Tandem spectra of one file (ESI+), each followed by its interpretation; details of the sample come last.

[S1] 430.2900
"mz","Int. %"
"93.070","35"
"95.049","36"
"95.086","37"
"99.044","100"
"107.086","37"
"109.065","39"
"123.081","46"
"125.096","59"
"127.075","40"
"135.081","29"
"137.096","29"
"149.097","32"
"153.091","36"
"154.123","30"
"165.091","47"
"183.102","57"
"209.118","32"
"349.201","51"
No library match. No confident formula. Small ions: 149.097 C10H13O+, 107.086 C8H11+, 95.086 C7H11+, 93.070 C7H9+. RT 158 s.

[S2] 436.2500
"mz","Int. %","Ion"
"81.070","13","C6H9+"
"93.070","23","C7H9+"
"95.086","16","C7H11+"
"97.065","57","C6H9O+"
"97.101","17","C7H13+"
"99.044","14","C5H7O2+"
"105.034","17","C7H5O+"
"107.086","19","C8H11+"
"111.081","23","C7H11O+"
"125.096","36","C8H13O+"
"139.076","49","C8H11O2+"
"167.070","20","C9H11O3+"
"189.112","30","C9H17O4+"
"227.128","15","C12H19O4+"
"245.138","100",""
"246.143","13",""
"383.204","14","C24H31O2S+ (2 H2O + NH3 lost)"
"401.219","24",""
Composition C24H38NO4S+; not identified further. Likely class: Steroids and steroid derivatives. A better scan would help confirm this. (p = 0.93). RT 158 s.

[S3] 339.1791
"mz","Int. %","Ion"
"59.050","9","C3H7O+"
"95.049","10","C6H7O+"
"95.086","13","C7H11+"
"99.044","15","C5H7O2+"
"107.086","11","C8H11+"
"109.065","15","C7H9O+"
"111.081","10","C7H11O+"
"123.080","13","C8H11O+"
"125.096","10","C8H13O+"
"135.081","10","C9H11O+"
"137.096","10","C9H13O+"
"141.055","17","C7H9O3+"
"149.060","10","C9H9O2+"
"153.091","11","C9H13O2+"
"169.050","100","C8H9O4+"
"170.058","64","C8H10O4+•"
"275.058","44",""
"339.178","51","C18H27O6+ (precursor)"
Ion C18H27O6+, likely [M+H]+ of C18H26O6; structure open. (p = 0.81). RT 155 s.

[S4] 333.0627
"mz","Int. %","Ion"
"81.070","1","C6H9+"
"99.044","1","C5H7O2+"
"105.034","2","C7H5O+"
"107.086","1","C8H11+"
"109.065","1","C7H9O+"
"111.080","1",""
"121.101","1",""
"123.080","1",""
"125.096","2","C8H13O+"
"137.060","1",""
"149.060","19","C9H9O2+"
"150.063","3",""
"155.106","1",""
"183.102","1",""
"269.173","1",""
"279.195","2",""
"297.205","1",""
"333.063","100","C12H14N4NaO4S+ (precursor)"
[M+Na]+ of C12H14N4O4S; best candidate, uncertain: Sulfadimethoxine, COc1cc(NS(=O)(=O)c2ccc(N)cc2)nc(OC)n1. Another ion of the same compound would help confirm this. (p = 0.62). RT 156 s.

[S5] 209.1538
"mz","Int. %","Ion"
"71.050","31","C4H7O+"
"81.070","18","C6H9+"
"83.049","20","C5H7O+"
"84.960","25",""
"93.070","49","C7H9+"
"99.044","100","C5H7O2+"
"99.081","77","C6H11O+"
"107.086","20","C8H11+"
"109.065","19","C7H9O+"
"109.101","84","C8H13+"
"111.081","23","C7H11O+ (C6H10O lost)"
"123.081","20","C8H11O+ (C5H10O lost)"
"127.075","32","C7H11O2+ (C6H10 lost)"
"133.101","43","C10H13+ (C3H8O2 lost)"
"149.133","16","C11H17+ (C2H4O2 lost)"
"151.112","25","C10H15O+ (C3H6O lost)"
"153.091","69","C9H13O2+ (C4H8 lost)"
"173.133","20","C13H17+ (2 H2O lost)"
Ion C13H21O2+, likely [M+H]+ of C13H20O2; structure open. (p = 0.82). RT 155 s.

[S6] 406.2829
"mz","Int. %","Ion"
"55.055","12","C4H7+"
"59.050","87","C3H7O+"
"83.049","16","C5H7O+"
"95.086","10","C7H11+"
"99.044","14","C5H7O2+"
"101.060","25","C5H9O2+"
"107.086","10","C8H11+"
"109.065","10","C7H9O+"
"111.081","10","C7H11O+"
"123.081","17","C8H11O+"
"125.096","15","C8H13O+"
"227.128","19",""
"233.115","9",""
"243.123","12",""
"251.125","100",""
"293.136","16",""
"389.194","10",""
"406.277","9","C20H40NO7+ (precursor)"
Best ion formula, uncertain: C20H40NO7+. A better scan would help confirm this. (p = 0.63). RT 158 s.

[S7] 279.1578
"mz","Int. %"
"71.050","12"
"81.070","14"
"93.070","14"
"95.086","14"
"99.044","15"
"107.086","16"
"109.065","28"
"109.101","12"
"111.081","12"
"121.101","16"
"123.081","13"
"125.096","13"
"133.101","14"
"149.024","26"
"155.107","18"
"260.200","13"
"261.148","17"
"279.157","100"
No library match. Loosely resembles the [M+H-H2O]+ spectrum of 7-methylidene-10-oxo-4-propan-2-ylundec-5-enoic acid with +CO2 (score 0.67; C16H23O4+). Formula candidates: C16H23O4+ 0.76. If C16H23O4+: fragment formulas: 261.148 C16H21O3+, 155.107 C9H15O2+, 149.024 C8H5O3+, 133.101 C10H13+, 125.096 C8H13O+, 123.081 C8H11O+, 121.101 C9H13+, 111.081 C7H11O+, 109.101 C8H13+, 109.065 C7H9O+, 107.086 C8H11+, 99.044 C5H7O2+, 95.086 C7H11+, 93.070 C7H9+, 81.070 C6H9+, 71.050 C4H7O+. Neutral losses: H2O to 261.148. RT 158 s.

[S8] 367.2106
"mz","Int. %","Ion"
"93.070","3","C7H9+"
"95.049","4","C6H7O+"
"95.086","3","C7H11+"
"99.044","12","C5H7O2+"
"105.034","4","C7H5O+"
"107.086","5","C8H11+"
"109.065","4","C7H9O+"
"121.028","4","C7H5O2+"
"123.081","6","C8H11O+"
"125.097","5","C8H13O+"
"127.075","4","C7H11O2+"
"135.081","4","C9H11O+"
"149.060","11","C9H9O2+"
"165.054","7","C9H9O3+"
"165.091","6","C10H13O2+"
"183.102","4","C10H15O3+"
"349.201","8","C20H29O5+ (H2O lost)"
"367.210","100","C20H31O6+ (precursor)"
Ion C20H31O6+, likely [M+H]+ of C20H30O6; structure open. (p = 0.81). RT 155 s.

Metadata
Organism: Homo sapiens
MS platform: Q Exactive
Run details: time: day 4; method: C18 reverse phase, positive ESI, Q Exactive; material: feces; extract: ethanol-water (9:1)
Keywords: SEED, untargeted metabolomics, fecal
Accession: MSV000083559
